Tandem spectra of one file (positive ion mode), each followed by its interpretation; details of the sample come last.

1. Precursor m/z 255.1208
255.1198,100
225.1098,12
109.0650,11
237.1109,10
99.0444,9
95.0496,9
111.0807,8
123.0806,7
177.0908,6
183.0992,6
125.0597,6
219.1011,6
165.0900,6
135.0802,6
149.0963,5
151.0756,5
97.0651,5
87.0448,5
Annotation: Ion formula probably C11H20NaO5+. Another ion of the same compound would help confirm this. Eluted at 102 s.

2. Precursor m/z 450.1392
303.0860,100 [C16H15O6+ (loss of C5H9NO4)]
151.0410,60
123.0442,24 [C7H7O2+]
304.0897,21
139.0390,13 [C7H7O3+]
193.0527,8
147.0460,7
163.0411,6
181.0515,6
165.0564,6
289.0736,3
130.0508,3
85.0299,3
152.0433,3
285.0782,3
347.1731,3
187.0767,2
148.0618,2
Annotation: Ion formula probably C21H24NO10+. (p = 0.52). Eluted at 91 s.
Possible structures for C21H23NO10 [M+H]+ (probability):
- O=C(O)CCC(NCc1c(O)cc(O)c2c1OC(c1ccc(O)c(O)c1)C(O)C2)C(=O)O (in silico) 14%
- other 86%

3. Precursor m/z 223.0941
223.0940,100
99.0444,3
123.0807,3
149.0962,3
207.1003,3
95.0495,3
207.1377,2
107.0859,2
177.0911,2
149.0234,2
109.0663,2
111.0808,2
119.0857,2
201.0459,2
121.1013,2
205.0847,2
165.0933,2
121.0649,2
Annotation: Ion formula probably C10H16NaO4+. Eluted at 95 s.

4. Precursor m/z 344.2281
87.0446,100 [C4H7O2+]
175.0964,53 [C8H15O4+ (loss of C6H19NO4)]
263.1491,20 [C12H23O6+ (loss of C2H11NO2)]
163.0777,14
175.1214,12
105.0351,11
164.0809,11
257.0717,6
89.0608,6
137.0613,5
299.1215,5
201.1263,5
123.0455,5
317.1300,4
281.1095,4
176.1012,4
97.0659,4
88.0484,4
Annotation: [M+NH4]+ of C14H30O8, probably heptaethylene glycol, OCCOCCOCCOCCOCCOCCOCCO. This scan alone may not settle the call. (p = 0.72). Eluted at 88 s.
Possible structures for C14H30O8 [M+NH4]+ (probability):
- heptaethylene glycol, OCCOCCOCCOCCOCCOCCOCCO 72%
- other 28%

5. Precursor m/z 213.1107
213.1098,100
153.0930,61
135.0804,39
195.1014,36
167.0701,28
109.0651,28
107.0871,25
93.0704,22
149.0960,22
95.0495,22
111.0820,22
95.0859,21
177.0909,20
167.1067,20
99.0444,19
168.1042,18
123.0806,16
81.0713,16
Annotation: Neutral losses: H2O to 195.1014, 2 H2O to 177.0909, C2H6O to 167.0701. Small ions: 109.0651 C7H9O+, 99.0444 C5H7O2+, 95.0859 C7H11+, 95.0495 C6H7O+, 93.0704 C7H9+. Eluted at 99 s.

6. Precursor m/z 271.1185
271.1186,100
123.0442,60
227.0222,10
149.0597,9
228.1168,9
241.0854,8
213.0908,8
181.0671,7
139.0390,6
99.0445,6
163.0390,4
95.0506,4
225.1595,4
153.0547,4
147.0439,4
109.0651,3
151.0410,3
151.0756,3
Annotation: Small ions: 153.0547 C8H9O3+, 151.0756 C9H11O2+, 139.0390 C7H7O3+, 123.0442 C7H7O2+, 109.0651 C7H9O+, 99.0445 C5H7O2+. Ranked ion formulas (unconfirmed): C14H15N4O2+ (55% of fragment height). Eluted at 103 s.

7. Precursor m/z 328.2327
283.1748,100 [C12H27O7+ (loss of C2H7N)]
89.0602,72 [C4H9O2+]
133.0859,65 [C6H13O3+ (loss of C8H21NO4)]
87.0445,22 [C4H7O2+]
177.1147,22 [C11H15NO+•]
139.0390,18 [C7H7O3+ (loss of C7H27NO4)]
123.0443,18 [C7H7O2+]
242.0341,14
284.1780,13
163.0412,10
197.0149,10
127.0406,10
200.1062,9
116.0722,9
227.0262,8
86.0979,8
175.0987,7
257.0469,7
Annotation: Ion formula probably C14H34NO7+. Likely class: Organooxygen compounds. This scan alone may not settle the call. (p = 0.76). Eluted at 100 s.

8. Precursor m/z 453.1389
139.0389,100 [C7H7O3+]
123.0442,46 [C7H7O2+]
165.0546,17 [C9H9O3+]
291.0863,15 [C15H15O6+ (loss of C6H10O5)]
147.0439,11 [C9H7O2+]
273.0750,10 [C15H13O5+ (loss of C6H12O6)]
85.0290,9 [C4H5O2+]
140.0442,9
124.0491,6
151.0410,5
127.0404,4
181.0522,4
163.0405,3
207.0679,2
Annotation: [M+H]+ of C21H24O11; a weak lead is Catechin 7-O-glucopyranoside, OCC1OC(Oc2cc(O)c3c(c2)OC(c2ccc(O)c(O)c2)C(O)C3)C(O)C(O)C1O or something close to it. (p = 0.50). Eluted at 98 s.
Possible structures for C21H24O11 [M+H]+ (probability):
- Catechin 7-O-glucopyranoside, OCC1OC(Oc2cc(O)c3c(c2)OC(c2ccc(O)c(O)c2)C(O)C3)C(O)C(O)C1O 50%
- Catechin-5-O-glucoside, OCC1OC(Oc2cc(O)cc3c2CC(O)C(c2ccc(O)c(O)c2)O3)C(O)C(O)C1O 17%
- Catechin 4'-O-glucopyranoside, OCC1OC(Oc2ccc(C3Oc4cc(O)cc(O)c4CC3O)cc2O)C(O)C(O)C1O 7%
- Catechin 3'-glucoside, OCC1OC(Oc2cc(C3Oc4cc(O)cc(O)c4CC3O)ccc2O)C(O)C(O)C1O 5%
- other 21%

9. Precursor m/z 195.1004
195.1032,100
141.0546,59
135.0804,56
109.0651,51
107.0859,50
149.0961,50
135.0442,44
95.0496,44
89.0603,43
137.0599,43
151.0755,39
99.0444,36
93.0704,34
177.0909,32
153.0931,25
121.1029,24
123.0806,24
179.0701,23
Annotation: Neutral losses: H2O to 177.0909. Small ions: 151.0755 C9H11O2+, 141.0546 C7H9O3+, 137.0599 C8H9O2+, 109.0651 C7H9O+, 107.0859 C8H11+, 99.0444 C5H7O2+, 95.0496 C6H7O+, 93.0704 C7H9+, 89.0603 C4H9O2+. Possible markers: 89.0603 (polyethylene glycol unit). Eluted at 93 s.

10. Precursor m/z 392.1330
303.0860,100 [C16H15O6+ (loss of C3H7NO2)]
151.0389,62 [C8H7O3+]
149.0233,53 [C8H5O3+]
304.0893,21
123.0441,17 [C7H7O2+]
139.0389,11 [C7H7O3+]
181.0494,8 [C9H9O4+]
147.0438,8 [C9H7O2+]
150.0286,7
152.0444,7
165.0569,6
167.0342,5 [C8H7O4+]
193.0524,5
163.0388,5 [C9H7O3+]
285.0757,5 [C16H13O5+ (loss of C3H9NO3)]
217.0867,3
153.0549,3
Annotation: Ion C19H22NO8+, likely [M+NH4]+ of C19H18O8; structure open. (p = 0.89). Eluted at 92 s.

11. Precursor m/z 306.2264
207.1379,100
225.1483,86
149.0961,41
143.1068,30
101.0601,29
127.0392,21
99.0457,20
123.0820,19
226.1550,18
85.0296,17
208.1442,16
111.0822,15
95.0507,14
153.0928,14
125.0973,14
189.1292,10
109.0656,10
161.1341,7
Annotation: Small ions: 143.1068 C8H15O2+, 101.0601 C5H9O2+. Ranked ion formulas (unconfirmed): C15H32NO5+ (45% of fragment height). Eluted at 89 s.

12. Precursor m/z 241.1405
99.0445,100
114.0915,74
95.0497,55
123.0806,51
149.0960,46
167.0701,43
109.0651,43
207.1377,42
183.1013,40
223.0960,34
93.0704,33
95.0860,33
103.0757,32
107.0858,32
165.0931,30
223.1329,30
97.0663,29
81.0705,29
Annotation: Small ions: 103.0757 C5H11O2+. Eluted at 91 s.

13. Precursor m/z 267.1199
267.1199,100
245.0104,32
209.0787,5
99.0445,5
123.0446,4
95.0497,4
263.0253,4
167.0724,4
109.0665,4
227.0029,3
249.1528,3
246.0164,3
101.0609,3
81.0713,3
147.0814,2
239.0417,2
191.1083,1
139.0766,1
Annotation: Ion formula probably C12H20NaO5+. Eluted at 87 s.

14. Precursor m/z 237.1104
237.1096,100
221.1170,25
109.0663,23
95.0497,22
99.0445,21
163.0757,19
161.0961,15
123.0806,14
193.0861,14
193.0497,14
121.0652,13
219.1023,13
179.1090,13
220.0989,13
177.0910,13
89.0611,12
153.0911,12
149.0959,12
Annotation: Ion formula probably C11H18NaO4+. This scan alone may not settle the call. Eluted at 100 s.

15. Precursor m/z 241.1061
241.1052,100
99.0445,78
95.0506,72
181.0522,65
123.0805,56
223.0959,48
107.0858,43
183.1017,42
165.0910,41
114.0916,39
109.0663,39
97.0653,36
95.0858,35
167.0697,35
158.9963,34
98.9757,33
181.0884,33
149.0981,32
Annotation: Neutral losses: H2O to 223.0959. Small ions: 107.0858 C8H11+, 99.0445 C5H7O2+, 97.0653 C6H9O+, 95.0858 C7H11+. Eluted at 96 s.

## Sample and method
Listed for the study as a whole: Homo sapiens, environmental samples
Acquired on: Orbitrap (Q-Exactive)
Preparation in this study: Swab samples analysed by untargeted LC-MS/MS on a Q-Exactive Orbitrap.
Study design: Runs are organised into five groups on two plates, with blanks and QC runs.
Sample: material: swab
